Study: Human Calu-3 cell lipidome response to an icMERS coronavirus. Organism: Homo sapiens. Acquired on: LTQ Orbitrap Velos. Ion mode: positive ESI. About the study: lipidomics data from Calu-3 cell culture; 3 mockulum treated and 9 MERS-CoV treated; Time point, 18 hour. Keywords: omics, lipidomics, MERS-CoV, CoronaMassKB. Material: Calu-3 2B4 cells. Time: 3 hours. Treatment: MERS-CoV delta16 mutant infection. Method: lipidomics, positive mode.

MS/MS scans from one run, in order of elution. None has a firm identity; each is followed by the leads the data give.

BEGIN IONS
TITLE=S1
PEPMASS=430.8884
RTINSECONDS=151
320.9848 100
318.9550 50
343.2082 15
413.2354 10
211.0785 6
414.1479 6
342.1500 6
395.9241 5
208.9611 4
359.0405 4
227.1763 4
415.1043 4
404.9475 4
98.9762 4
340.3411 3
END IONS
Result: Likely inorganic or metal-containing ion. A better scan would help confirm this. (p = 0.78)

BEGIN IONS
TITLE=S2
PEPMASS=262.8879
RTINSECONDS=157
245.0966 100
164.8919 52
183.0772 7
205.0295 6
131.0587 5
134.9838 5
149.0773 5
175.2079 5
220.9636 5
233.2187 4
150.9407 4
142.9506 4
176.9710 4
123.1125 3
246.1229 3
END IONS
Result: Likely inorganic or metal-containing ion. A better scan would help confirm this. (p = 0.78)

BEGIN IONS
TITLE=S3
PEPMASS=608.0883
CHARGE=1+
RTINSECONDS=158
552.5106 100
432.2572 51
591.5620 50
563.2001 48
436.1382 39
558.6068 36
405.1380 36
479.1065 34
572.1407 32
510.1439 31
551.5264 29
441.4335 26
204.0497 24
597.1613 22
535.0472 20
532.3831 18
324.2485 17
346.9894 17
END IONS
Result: Ion formula probably C17H28N3O17P2+. A better scan would help confirm this. Some main peaks are unassigned, so the spectrum may be mixed.

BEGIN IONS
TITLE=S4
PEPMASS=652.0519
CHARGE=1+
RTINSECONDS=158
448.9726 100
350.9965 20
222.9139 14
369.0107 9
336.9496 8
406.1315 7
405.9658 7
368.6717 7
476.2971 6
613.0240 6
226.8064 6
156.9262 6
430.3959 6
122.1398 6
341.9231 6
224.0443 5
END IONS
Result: Likely inorganic or metal-containing ion. (p = 0.80)

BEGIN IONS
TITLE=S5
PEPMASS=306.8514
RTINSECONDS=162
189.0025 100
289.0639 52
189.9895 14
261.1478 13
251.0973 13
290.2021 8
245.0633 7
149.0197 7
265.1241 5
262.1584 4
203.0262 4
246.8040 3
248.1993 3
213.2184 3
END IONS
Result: Likely inorganic or metal-containing ion. A better scan would help confirm this. (p = 0.74)

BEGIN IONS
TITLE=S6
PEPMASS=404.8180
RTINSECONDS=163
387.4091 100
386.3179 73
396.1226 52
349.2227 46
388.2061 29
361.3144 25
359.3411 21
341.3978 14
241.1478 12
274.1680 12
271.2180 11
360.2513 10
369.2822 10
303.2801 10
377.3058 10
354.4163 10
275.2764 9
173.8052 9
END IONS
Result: Likely inorganic or metal-containing ion. A better scan would help confirm this. (p = 0.78)

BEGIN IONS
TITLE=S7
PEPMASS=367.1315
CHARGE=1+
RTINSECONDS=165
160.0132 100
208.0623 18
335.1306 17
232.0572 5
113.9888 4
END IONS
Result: Ion formula C17H23N2O5S+; adduct and structure open. A better scan would help confirm this. Some main peaks are unassigned, so the spectrum may be mixed.

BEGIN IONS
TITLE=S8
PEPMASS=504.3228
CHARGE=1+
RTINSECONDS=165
375.1717 100 C21H28O4P+
431.2340 63 C25H36O4P+
487.2969 18 C29H44O4P+
319.1087 7 C17H20O4P+
END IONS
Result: Ion formula probably C29H47NO4P+. (p = 0.59).
Candidates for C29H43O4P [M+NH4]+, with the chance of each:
- CC(C)(C)c1cc2c(c(C(C)(C)C)c1)OP(=O)(O)Oc1c(cc(C(C)(C)C)cc1C(C)(C)C)C2, p=47%
- none of these, p=53%

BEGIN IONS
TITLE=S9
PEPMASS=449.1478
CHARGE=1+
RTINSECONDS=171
393.0858 100 C15H23O8P2+
337.0233 54 C11H15O8P2+
449.1489 13 precursor
260.9919 10 C5H11O8P2+
END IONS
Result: Ion formula probably C19H31O8P2+. A better scan would help confirm this. (p = 0.71).
Candidates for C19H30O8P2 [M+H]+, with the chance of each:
- CC(C)(C)c1ccc(OP2(=O)OCC3(COP(=O)(O)OC3)CO2)c(C(C)(C)C)c1, p=32%
- none of these, p=68%

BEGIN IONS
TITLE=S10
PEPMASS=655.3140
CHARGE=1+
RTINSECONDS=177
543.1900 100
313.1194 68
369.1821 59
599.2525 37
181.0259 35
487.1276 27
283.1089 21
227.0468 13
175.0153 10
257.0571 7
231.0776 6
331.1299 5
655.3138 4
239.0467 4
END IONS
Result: Tentative formulas, best first: C40H44N2NaO5+, score 0.20. Neutral losses: C4H8 to 599.2525.

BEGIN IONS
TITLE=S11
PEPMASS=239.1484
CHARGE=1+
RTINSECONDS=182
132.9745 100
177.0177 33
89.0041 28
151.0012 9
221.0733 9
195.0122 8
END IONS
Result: Ion formula C10H23O6+; adduct and structure open. A better scan would help confirm this. Some main peaks are unassigned, so the spectrum may be mixed.

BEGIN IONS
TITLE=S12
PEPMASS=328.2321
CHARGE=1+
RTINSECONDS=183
283.1744 100 C12H27O7+
133.0856 94 C6H13O3+
177.1118 33 C8H17O4+
239.1490 9 C10H23O6+
195.1220 9 C8H19O5+
134.0891 7
98.9839 5
328.2325 4 precursor
END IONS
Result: Likely formula C14H30O7 ([M+NH4]+, ion C14H34NO7+). Likely class: Organooxygen compounds. (p = 0.81).
Candidates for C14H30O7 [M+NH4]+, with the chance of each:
- CCOCCOCCOCCOCCOCCOCCO, p=47%
- none of these, p=53%

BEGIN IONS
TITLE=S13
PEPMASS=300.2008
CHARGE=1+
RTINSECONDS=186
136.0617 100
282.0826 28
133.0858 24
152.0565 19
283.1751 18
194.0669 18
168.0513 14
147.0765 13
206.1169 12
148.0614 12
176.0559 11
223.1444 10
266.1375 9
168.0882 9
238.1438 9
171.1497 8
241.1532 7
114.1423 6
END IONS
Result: Ion formula C12H30NO7+; adduct and structure open. A better scan would help confirm this.

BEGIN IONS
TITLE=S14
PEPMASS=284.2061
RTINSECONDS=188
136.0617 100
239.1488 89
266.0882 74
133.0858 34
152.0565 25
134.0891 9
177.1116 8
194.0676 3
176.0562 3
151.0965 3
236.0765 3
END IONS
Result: Ion formula probably C12H30NO6+.

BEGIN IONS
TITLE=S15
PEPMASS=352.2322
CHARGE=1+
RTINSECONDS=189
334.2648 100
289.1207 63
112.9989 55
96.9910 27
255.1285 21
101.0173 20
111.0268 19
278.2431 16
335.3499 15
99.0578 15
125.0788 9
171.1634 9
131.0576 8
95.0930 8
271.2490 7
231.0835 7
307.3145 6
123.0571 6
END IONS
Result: Ion formula C16H34NO7+; adduct and structure open. A better scan would help confirm this. Some main peaks are unassigned, so the spectrum may be mixed.

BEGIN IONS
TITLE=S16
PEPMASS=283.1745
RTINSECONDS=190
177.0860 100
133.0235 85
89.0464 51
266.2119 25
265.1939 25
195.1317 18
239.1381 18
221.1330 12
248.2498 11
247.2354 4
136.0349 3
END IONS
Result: Ion formula C12H27O7+; adduct and structure open. A better scan would help confirm this. Some main peaks are unassigned, so the spectrum may be mixed.

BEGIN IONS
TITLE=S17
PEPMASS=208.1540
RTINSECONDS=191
180.1227 100 C7H18NO4+
190.1717 16
150.0927 9
163.1434 6
126.0342 6
191.1456 4
146.1118 4
END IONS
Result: Ion formula probably C9H22NO4+. (p = 0.55)

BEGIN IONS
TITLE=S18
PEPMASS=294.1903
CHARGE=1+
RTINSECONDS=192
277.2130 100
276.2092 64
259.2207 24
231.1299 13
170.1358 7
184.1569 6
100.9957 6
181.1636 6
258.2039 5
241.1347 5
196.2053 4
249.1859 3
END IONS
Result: Ion formula probably C13H28NO6+. A better scan would help confirm this. Some main peaks are unassigned, so the spectrum may be mixed.

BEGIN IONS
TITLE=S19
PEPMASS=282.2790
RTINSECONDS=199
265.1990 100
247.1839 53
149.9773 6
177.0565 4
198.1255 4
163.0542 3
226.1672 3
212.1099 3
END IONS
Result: Ion formula C18H36NO+; adduct and structure open. A better scan would help confirm this. Some main peaks are unassigned, so the spectrum may be mixed.

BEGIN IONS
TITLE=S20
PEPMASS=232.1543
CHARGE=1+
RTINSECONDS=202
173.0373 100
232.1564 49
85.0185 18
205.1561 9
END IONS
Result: Ion formula probably C11H22NO4+. A better scan would help confirm this. Some main peaks are unassigned, so the spectrum may be mixed.

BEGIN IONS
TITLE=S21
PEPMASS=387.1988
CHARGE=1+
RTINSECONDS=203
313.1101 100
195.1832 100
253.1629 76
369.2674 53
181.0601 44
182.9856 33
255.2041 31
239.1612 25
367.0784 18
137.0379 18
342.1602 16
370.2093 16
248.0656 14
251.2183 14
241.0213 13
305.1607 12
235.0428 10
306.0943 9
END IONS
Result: Ion formula probably C17H32NaO8+. A better scan would help confirm this. Some main peaks are unassigned, so the spectrum may be mixed.

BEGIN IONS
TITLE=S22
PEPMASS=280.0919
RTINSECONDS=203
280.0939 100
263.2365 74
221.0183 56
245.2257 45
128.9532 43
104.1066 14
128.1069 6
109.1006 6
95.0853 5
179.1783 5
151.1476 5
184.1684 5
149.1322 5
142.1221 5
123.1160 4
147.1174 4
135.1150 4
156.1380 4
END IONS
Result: Neutral losses: C3H9N to 221.0183. Fragments with one fitting formula: 128.1069 C7H14NO+, 123.1160 C9H15+, 109.1006 C8H13+, 95.0853 C7H11+.

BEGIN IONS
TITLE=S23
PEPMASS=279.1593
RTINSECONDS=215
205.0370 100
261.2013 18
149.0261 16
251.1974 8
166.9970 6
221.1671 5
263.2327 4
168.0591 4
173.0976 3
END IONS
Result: Ion formula probably C16H23O4+. A better scan would help confirm this. Some main peaks are unassigned, so the spectrum may be mixed.

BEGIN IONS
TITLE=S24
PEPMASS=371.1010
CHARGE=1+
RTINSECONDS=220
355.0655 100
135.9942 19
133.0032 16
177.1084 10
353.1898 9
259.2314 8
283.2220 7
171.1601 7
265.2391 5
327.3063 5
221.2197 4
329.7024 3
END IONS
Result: Likely siloxane background ion. A better scan would help confirm this. (p = 0.93)

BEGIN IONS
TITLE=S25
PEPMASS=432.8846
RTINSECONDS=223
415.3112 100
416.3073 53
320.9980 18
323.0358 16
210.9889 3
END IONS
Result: Likely inorganic or metal-containing ion. A better scan would help confirm this. (p = 0.76)
